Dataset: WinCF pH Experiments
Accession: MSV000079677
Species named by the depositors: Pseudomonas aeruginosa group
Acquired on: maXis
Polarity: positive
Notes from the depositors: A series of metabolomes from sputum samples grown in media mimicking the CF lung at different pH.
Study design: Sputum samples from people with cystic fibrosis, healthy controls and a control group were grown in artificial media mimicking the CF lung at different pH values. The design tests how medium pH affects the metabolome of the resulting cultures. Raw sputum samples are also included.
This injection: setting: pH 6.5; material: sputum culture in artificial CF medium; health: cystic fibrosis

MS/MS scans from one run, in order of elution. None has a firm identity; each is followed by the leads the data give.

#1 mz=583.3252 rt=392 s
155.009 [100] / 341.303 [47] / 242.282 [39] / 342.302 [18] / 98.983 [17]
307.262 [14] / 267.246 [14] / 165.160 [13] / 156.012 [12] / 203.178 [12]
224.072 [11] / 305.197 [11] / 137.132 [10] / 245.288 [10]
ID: Tentatively the lipid LPI 18:0 (C27H53O12P, [M+H-H2O]+).
Annotated peaks: 137.132: C10H17+; 155.009: C3H8O5P+; 305.197: C15H29O6+; 307.262: C20H35O2+; 341.303: C21H41O3+

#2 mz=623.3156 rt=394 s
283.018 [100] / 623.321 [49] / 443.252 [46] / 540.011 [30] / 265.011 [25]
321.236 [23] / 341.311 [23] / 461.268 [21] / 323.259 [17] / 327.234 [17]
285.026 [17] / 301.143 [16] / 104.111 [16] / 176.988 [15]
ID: Tentative composition C27H53NaO12P+. This scan alone may not settle the call.

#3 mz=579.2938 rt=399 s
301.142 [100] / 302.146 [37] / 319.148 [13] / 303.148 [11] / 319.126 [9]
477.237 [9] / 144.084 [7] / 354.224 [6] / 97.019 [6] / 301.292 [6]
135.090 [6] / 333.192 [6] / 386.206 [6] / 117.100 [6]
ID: Tentative composition C32H44NaO8+. This scan alone may not settle the call.
Annotated peaks: 333.192: C16H29O7+

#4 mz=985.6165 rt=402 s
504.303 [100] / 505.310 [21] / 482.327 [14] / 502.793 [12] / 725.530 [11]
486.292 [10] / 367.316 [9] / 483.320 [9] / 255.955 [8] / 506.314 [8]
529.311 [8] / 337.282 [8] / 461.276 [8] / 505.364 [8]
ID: Tentatively the lipid LPE 18:0 (C23H48NO7P, [2M+Na]+). Another ion of the same compound would help confirm this.
Annotated peaks: 337.282: C18H38N2NaO2+; 367.316: C21H44NaO3+

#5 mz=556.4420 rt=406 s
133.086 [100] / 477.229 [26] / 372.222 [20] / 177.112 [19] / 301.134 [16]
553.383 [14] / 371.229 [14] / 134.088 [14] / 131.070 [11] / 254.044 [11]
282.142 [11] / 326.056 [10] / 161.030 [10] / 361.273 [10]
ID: C28H62NO9+; most likely C28H58O9 as [M+NH4]+. No structure assigned. Class: Organooxygen compounds.
Annotated peaks: 131.070: C6H11O3+; 133.086: C6H13O3+; 177.112: C8H17O4+; 371.229: C16H35O9+ (loss of C12H27N); 372.222: C15H34NO9+ (loss of C13H28)
Chance of each structure for C28H58O9 [M+NH4]+: Octaethylene glycol monododecyl ether, CCCCCCCCCCCCOCCOCCOCCOCCOCCOCCOCCOCCO 0.50; CCCCCCOCCOCCOCCOCCOCCOCCOCCOCCOCCCCCC 0.04; something else 0.46

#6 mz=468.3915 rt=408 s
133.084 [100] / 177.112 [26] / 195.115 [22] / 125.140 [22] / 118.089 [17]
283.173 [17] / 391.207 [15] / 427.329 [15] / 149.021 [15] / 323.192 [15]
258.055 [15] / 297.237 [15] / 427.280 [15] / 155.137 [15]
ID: Tentative composition C24H54NO7+. This scan alone may not settle the call. Some main peaks are unassigned, so the spectrum may be mixed.

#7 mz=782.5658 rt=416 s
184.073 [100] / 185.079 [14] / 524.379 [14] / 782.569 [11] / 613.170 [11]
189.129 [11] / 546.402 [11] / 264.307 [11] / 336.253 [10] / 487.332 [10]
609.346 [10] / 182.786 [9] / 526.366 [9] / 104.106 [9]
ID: Tentative composition C44H81NO8P+.
Annotated peaks: 104.106: C5H14NO+; 184.073: C5H15NO4P+; 336.253: C20H34NO3+; 526.366: C29H53NO5P+; 782.569: C44H81NO8P+ precursor

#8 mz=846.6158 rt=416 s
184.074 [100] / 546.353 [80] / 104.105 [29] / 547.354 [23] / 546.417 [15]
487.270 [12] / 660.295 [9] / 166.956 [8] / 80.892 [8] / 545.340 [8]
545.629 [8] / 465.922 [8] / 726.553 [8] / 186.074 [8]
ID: Tentative composition C46H89NO10P+. This scan alone may not settle the call.
Annotated peaks: 184.074: C5H15NO4P+; 487.270: C24H42NO7P+•; 546.353: C28H53NO7P+

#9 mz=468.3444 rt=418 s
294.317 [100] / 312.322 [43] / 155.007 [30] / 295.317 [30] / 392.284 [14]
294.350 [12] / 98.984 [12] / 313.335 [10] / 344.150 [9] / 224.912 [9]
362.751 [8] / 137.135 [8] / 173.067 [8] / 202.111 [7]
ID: Tentatively the lipid LPE O-18:0 (C23H50NO6P, [M+H]+).

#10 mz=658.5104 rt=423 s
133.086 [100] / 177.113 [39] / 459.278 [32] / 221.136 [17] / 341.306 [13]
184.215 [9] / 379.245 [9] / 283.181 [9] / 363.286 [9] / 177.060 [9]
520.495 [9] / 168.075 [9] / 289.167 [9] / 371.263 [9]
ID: C33H72NO11+; most likely C33H68O11 as [M+NH4]+. No structure assigned. This scan alone may not settle the call.
Annotated peaks: 133.086: C6H13O3+; 177.113: C8H17O4+; 341.306: C21H41O3+; 459.278: C20H43O11+ (loss of C13H29N)
Chance of each structure for C33H68O11 [M+NH4]+: C13-Alcohol-10-ethoxylate, CCCCCCCCCCCCCOCCOCCOCCOCCOCCOCCOCCOCCOCCOCCO 0.19; something else 0.81

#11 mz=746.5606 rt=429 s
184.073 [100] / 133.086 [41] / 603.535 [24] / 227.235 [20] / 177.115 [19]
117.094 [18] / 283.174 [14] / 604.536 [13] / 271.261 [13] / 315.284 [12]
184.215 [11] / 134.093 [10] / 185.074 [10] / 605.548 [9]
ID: Fragments with one fitting formula: 133.086 C6H13O3+. Formula: undetermined. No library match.

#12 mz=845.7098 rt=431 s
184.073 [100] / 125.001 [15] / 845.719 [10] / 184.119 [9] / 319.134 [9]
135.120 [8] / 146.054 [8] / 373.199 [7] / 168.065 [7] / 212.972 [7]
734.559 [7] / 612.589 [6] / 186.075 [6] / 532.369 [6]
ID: Probably PC O-40:2, C48H94NO7P, as [M+NH4]+.
Annotated peaks: 125.001: C2H6O4P+; 168.065: C8H10NO3+; 184.073: C5H15NO4P+; 612.589: C38H78NO4+; 845.719: C48H98N2O7P+ precursor

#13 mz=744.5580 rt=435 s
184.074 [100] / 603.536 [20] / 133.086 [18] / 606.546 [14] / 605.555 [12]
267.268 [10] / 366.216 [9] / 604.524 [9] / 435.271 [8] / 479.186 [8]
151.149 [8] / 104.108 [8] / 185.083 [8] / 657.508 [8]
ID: Composition C41H79NO8P+; not identified further. Class: Glycerophospholipids. This scan alone may not settle the call.
Annotated peaks: 184.074: C5H15NO4P+; 267.268: C18H35O+; 603.536: C39H71O4+ (loss of C2H8NO4P); 606.546: C38H72NO4+ (loss of C3H7O4P)

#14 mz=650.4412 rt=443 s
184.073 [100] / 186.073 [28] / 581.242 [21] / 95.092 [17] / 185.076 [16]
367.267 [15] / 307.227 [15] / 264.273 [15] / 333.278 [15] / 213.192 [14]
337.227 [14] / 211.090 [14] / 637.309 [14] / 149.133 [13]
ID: Tentatively the lipid PC 25:1;O (C33H64NO9P, [M+H]+).

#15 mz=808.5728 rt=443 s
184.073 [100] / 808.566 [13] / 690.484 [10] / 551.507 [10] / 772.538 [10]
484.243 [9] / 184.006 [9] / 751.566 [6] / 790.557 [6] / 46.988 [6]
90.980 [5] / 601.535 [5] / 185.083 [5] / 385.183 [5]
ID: Tentative composition C42H83NO11P+. Class: Glycerophospholipids.
Annotated peaks: 184.073: C5H15NO4P+; 690.484: C40H69NO6P+ (loss of C2H14O5); 790.557: C42H81NO10P+ (loss of H2O); 808.566: C42H83NO11P+ precursor
Chance of each structure for C42H82NO11P [M+H]+: CCCCCCCCCCCCCCCC(=O)OCC(COP(=O)([O-])OCC[N+](C)(C)C)OC(=O)CCCCCCCC1OOC(CCCCCCCC)O1 0.46; something else 0.54

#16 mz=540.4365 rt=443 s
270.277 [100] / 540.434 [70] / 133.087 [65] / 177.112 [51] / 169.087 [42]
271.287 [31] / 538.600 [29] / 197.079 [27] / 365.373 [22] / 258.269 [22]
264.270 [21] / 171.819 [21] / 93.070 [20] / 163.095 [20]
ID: Fragments with one fitting formula: 93.070 C7H9+. Formula: undetermined. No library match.

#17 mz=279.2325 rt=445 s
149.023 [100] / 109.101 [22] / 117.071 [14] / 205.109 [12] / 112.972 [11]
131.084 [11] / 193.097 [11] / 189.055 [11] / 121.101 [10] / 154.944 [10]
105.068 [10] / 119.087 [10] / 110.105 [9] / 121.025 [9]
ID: Tentative composition C18H31O2+. Some main peaks are unassigned, so the spectrum may be mixed.

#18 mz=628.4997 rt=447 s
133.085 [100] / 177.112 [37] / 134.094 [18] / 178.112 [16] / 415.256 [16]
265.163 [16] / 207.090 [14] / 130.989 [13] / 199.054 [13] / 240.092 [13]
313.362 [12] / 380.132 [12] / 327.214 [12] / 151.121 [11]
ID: C32H70NO10+; most likely C32H66O10 as [M+NH4]+. No structure assigned.

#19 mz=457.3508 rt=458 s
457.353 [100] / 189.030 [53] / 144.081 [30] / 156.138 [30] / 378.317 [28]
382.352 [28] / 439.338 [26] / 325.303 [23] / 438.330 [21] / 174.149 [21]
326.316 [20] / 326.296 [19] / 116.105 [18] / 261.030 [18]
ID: Losses from the precursor: H2O to 439.338. Fragments with one fitting formula: 144.081 C10H10N+. Formula: undetermined. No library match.

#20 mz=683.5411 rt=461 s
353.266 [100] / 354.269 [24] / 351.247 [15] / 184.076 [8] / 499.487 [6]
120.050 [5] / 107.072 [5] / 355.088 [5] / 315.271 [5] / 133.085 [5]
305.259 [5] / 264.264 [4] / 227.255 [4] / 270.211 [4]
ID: Tentative composition C38H76NaO8+. This scan alone may not settle the call.

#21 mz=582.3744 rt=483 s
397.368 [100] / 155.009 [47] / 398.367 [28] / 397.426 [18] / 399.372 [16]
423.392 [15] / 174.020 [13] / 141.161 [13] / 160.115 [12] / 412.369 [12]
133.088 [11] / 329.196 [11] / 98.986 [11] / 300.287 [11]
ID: Tentative composition C28H57NO9P+. This scan alone may not settle the call.
Annotated peaks: 133.088: C9H11N+•; 329.196: C17H29O6+; 397.368: C25H49O3+ (loss of C3H8NO6P)

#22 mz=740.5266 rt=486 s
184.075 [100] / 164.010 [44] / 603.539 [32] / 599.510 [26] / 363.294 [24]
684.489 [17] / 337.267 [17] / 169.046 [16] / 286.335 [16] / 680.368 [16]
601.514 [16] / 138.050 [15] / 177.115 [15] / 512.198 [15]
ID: Tentative composition C41H75NO8P+. This scan alone may not settle the call.
Annotated peaks: 164.010: C4H7NO4P+; 177.115: C11H15NO+•; 184.075: C12H10NO+; 601.514: C39H69O4+ (loss of C2H6NO4P)

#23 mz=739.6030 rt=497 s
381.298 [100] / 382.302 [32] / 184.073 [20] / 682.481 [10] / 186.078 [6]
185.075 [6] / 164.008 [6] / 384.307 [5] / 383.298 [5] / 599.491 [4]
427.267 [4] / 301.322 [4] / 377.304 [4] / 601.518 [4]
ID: Tentative composition C42H84NaO8+. This scan alone may not settle the call.
Annotated peaks: 184.073: C9H12O4+•; 599.491: C35H67O7+ (loss of C7H17NaO)

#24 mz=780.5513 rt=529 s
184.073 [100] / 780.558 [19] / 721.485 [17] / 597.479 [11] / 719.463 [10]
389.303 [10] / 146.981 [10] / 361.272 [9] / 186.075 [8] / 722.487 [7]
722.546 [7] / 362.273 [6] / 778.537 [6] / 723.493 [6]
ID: C44H79NO8P+; most likely C44H78NO8P as [M+H]+. No structure assigned. Class: Glycerophospholipids.
Annotated peaks: 184.073: C5H15NO4P+; 361.272: C23H37O3+; 389.303: C25H41O3+; 722.546: C42H77NO6P+ (loss of C2H2O2); 723.493: C41H72O8P+ (loss of C3H7N); 780.558: C44H79NO8P+ precursor

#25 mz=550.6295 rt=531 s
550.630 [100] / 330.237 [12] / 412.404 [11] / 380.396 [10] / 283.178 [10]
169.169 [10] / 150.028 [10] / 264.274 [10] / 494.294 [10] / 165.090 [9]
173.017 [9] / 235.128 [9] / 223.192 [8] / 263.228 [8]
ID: Tentative composition C38H80N+.

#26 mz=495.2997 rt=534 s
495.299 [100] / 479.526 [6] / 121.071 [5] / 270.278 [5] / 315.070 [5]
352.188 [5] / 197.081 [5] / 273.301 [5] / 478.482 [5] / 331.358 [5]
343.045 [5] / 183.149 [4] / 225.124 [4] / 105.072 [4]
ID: Tentative composition C29H45NaO3P+. Another ion of the same compound would help confirm this.

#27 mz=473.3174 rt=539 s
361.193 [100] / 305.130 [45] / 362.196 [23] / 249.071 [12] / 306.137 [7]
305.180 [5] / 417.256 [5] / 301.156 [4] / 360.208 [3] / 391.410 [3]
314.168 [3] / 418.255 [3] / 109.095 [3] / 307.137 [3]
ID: C29H46O3P+; most likely C29H45O3P as [M+H]+. No structure assigned. Class: Benzene and substituted derivatives.
Annotated peaks: 305.130: C17H22O3P+ (loss of C12H24); 361.193: C21H30O3P+ (loss of C8H16); 417.256: C25H38O3P+ (loss of C4H8)
Chance of each structure for C29H45O3P [M+H]+: bis(2,4-ditert-butylphenyl) methyl phosphite, COP(Oc1ccc(C(C)(C)C)cc1C(C)(C)C)Oc1ccc(C(C)(C)C)cc1C(C)(C)C 0.29; CC(C)(C)c1ccc(OP(C)(=O)Oc2ccc(C(C)(C)C)cc2C(C)(C)C)c(C(C)(C)C)c1 0.09; Cc1cc(C(C)(C)C)c(OP(O)Oc2ccc(C(C)(C)C)cc2C(C)(C)C)c(C(C)(C)C)c1 0.04; something else 0.58

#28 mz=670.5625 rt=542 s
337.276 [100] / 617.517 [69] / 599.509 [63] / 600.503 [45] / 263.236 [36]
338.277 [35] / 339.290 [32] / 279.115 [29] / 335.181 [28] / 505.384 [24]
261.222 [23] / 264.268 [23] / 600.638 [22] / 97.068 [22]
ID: Tentative composition C39H76NO7+.

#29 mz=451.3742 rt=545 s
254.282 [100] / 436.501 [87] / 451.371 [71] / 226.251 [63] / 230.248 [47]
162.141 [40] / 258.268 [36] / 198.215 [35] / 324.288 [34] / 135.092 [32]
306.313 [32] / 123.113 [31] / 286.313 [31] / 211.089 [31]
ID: Fragments with one fitting formula: 135.092 C8H11N2+. Formula: undetermined. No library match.
